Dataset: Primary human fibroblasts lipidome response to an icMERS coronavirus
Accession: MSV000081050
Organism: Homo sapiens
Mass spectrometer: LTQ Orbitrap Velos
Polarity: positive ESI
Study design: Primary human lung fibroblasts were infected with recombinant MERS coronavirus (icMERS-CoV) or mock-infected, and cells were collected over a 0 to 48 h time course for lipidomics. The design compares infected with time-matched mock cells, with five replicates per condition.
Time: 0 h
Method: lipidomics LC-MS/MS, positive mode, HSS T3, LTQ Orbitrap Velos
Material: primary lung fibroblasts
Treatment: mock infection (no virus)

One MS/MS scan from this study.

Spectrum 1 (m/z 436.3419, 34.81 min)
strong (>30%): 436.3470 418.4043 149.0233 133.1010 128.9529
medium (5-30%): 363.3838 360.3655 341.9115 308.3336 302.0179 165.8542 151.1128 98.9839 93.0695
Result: Tentative composition C26H46NO4+.
